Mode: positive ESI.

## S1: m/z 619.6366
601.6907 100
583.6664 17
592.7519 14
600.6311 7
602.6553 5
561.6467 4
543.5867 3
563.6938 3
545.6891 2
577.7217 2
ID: Reads as inorganic or metal-containing ion. RT 4020 s.

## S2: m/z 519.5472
519.5479 100 C36H71O+ (precursor)
123.1163 63 C9H15+
109.1006 62 C8H13+
95.0848 37 C7H11+
137.1319 33 C10H17+
97.1005 30 C7H13+
111.1162 27 C8H15+
151.1475 24 C11H19+
165.1629 21 C12H21+
125.1320 14 C9H17+
ID: C36H71O+; most likely C36H70O as [M+H]+. No structure assigned. RT 4025 s.
Chance of each structure for C36H70O [M+H]+: hexatriacont-27-en-2-one, CCCCCCCCC=CCCCCCCCCCCCCCCCCCCCCCCCCC(C)=O: 14%; hexatriacont-27-en-18-one, CCCCCCCCC=CCCCCCCCCC(=O)CCCCCCCCCCCCCCCCC: 4%; something else: 82%

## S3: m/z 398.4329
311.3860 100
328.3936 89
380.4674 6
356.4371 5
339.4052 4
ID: Composition C26H56NO+; not identified further. A better scan would help confirm this. RT 4028 s.

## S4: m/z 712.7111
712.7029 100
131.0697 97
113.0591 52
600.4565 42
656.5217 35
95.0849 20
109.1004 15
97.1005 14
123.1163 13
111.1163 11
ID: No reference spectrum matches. No confident formula. By mass alone: 123.1163 C9H15+, 111.1163 C8H15+, 109.1004 C8H13+, 97.1005 C7H13+, 95.0849 C7H11+. RT 4028 s.

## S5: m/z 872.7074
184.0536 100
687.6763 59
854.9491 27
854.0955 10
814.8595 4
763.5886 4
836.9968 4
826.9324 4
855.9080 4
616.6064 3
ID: Best ion formula, uncertain: C50H99NO8P+. A better scan would help confirm this. RT 4030 s.

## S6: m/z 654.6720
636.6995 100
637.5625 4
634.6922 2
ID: Reads as inorganic or metal-containing ion. RT 4031 s.

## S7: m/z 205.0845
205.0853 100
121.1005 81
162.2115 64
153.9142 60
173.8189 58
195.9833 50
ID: Best ion formula, uncertain: C12H13O3+. RT 4040 s.

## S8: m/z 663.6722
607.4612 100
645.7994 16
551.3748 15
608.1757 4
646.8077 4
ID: Best ion formula, uncertain: C43H87N2O2+. Another ion of the same compound would help confirm this. Some main peaks are unassigned, so the spectrum may be mixed. RT 4042 s.

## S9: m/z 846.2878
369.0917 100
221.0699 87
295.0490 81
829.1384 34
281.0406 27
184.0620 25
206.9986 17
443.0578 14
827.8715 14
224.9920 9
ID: Reads as siloxane background ion. A better scan would help confirm this. RT 4046 s.

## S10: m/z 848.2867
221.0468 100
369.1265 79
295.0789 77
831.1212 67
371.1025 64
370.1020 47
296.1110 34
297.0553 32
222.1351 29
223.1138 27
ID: Reads as siloxane background ion. A better scan would help confirm this. RT 4046 s.

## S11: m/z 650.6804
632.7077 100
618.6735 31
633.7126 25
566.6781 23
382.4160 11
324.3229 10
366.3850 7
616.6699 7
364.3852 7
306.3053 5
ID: Reads as inorganic or metal-containing ion. RT 4048 s.

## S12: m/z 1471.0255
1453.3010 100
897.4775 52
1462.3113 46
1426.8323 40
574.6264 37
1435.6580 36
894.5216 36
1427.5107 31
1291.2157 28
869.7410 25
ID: Best ion formula, uncertain: C81H150NO17P2+. A better scan would help confirm this. Some main peaks are unassigned, so the spectrum may be mixed. RT 4049 s.

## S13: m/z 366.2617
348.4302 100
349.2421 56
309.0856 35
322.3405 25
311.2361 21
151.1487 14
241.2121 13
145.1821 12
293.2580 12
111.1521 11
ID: Best ion formula, uncertain: C21H36NO4+. RT 4050 s.

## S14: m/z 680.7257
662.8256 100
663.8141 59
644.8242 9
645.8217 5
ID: Reads as inorganic or metal-containing ion. A better scan would help confirm this. RT 4051 s.

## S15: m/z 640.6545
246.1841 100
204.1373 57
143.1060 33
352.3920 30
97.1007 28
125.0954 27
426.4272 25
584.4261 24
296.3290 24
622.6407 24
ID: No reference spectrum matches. Candidate ion formulas, none certain: C41H86NO3+ (score 0.82, explains 82%). The first would be C41H85NO3 as [M+H]+. If C41H86NO3+: fragment formulas: 426.4272 C27H56NO2+, 352.3920 C24H50N+, 296.3290 C20H42N+, 143.1060 C8H15O2+, 125.0954 C8H13O+, 97.1007 C7H13+. RT 4051 s.

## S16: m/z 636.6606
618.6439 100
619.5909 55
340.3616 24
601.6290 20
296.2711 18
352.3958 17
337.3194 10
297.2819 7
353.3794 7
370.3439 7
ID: Best ion formula, uncertain: C42H86NO2+. RT 4053 s.

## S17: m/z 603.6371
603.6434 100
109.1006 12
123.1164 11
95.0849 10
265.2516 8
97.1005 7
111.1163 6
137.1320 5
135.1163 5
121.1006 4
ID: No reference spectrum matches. Candidate ion formulas, none certain: C42H83O+ (score 0.40, explains 93%). By mass alone: 137.1320 C10H17+, 135.1163 C10H15+, 123.1164 C9H15+, 121.1006 C9H13+, 111.1163 C8H15+, 109.1006 C8H13+, 97.1005 C7H13+, 95.0849 C7H11+. RT 4056 s.

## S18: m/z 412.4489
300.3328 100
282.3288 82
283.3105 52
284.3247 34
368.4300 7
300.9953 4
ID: Composition C27H58NO+; not identified further. A better scan would help confirm this. Some main peaks are unassigned, so the spectrum may be mixed. RT 4060 s.

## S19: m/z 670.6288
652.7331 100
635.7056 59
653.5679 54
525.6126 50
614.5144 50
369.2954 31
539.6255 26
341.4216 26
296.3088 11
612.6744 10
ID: Reads as inorganic or metal-containing ion. RT 4062 s.

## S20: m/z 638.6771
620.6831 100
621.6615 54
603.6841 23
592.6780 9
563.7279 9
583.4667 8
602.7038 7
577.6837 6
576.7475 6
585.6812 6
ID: C42H88NO2+; most likely C42H84O2 as [M+NH4]+. No structure assigned. RT 4063 s.

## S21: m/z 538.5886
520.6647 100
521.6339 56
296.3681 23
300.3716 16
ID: Reads as inorganic or metal-containing ion. RT 4066 s.

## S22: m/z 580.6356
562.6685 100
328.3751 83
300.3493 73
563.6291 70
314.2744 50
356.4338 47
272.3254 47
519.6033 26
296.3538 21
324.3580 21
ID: Composition C39H82NO+; not identified further. A better scan would help confirm this. RT 4066 s.

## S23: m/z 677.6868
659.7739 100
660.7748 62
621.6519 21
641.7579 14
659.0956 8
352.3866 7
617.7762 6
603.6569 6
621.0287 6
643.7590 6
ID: Reads as inorganic or metal-containing ion. RT 4067 s.

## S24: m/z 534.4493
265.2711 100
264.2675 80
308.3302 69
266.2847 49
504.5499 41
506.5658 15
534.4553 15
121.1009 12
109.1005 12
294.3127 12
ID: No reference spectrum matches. No confident formula. By mass alone: 121.1009 C9H13+, 109.1005 C8H13+. RT 4074 s.

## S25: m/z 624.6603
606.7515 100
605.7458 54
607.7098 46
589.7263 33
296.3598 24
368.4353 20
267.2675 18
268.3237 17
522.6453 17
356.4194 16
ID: Reads as inorganic or metal-containing ion. RT 4077 s.

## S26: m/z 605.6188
109.1005 100 C8H13+
95.0848 90 C7H11+
123.1163 73 C9H15+
97.1005 70 C7H13+
111.1163 54 C8H15+
137.1318 41 C10H17+
121.1005 35 C9H13+
135.1164 31 C10H15+
149.1320 30 C11H17+
265.2513 30 C18H33O+
ID: C41H81O2+; most likely C41H80O2 as [M+H]+. No structure assigned. RT 4079 s.

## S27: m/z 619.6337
109.1006 100 C8H13+
95.0848 77 C7H11+
97.1005 74 C7H13+
123.1163 69 C9H15+
111.1162 48 C8H15+
121.1005 36 C9H13+
137.1318 33 C10H17+
268.2989 28
135.1162 26 C10H15+
368.3871 24
ID: C42H83O2+; most likely C42H82O2 as [M+H]+. No structure assigned. RT 4085 s.

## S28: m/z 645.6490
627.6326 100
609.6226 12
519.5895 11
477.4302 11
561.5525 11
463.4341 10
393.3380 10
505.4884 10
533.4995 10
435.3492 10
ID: Best ion formula, uncertain: C44H85O2+. A better scan would help confirm this. RT 4090 s.

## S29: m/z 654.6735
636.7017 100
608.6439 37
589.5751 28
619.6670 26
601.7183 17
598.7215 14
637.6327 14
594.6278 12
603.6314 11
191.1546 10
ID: Reads as inorganic or metal-containing ion. RT 4090 s.

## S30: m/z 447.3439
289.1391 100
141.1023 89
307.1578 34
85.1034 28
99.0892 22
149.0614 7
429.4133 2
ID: Best ion formula, uncertain: C28H47O4+. A better scan would help confirm this. Some main peaks are unassigned, so the spectrum may be mixed. RT 4102 s.

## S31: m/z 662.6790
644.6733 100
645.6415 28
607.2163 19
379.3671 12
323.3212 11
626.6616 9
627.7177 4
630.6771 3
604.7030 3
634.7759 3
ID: Best ion formula, uncertain: C44H88NO2+. RT 4105 s.

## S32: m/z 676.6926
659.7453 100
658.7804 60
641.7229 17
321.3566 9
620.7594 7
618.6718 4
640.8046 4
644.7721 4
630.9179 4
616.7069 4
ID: Best ion formula, uncertain: C45H90NO2+. A better scan would help confirm this. Some main peaks are unassigned, so the spectrum may be mixed. RT 4111 s.

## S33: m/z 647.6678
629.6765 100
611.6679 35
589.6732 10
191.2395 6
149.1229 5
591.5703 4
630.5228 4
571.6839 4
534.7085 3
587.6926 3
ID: Reads as inorganic or metal-containing ion. RT 4114 s.

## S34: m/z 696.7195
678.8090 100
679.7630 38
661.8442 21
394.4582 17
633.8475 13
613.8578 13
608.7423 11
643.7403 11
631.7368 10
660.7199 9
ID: Reads as inorganic or metal-containing ion. RT 4127 s.

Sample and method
Sample origin: Homo sapiens
Mass spectrometer: LTQ Orbitrap Velos
Method: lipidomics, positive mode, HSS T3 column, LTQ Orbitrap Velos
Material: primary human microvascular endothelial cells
Time: 36 h
Extract: MPLEx chloroform phase (lipids)
Treatment: icMERS-CoV infection
Data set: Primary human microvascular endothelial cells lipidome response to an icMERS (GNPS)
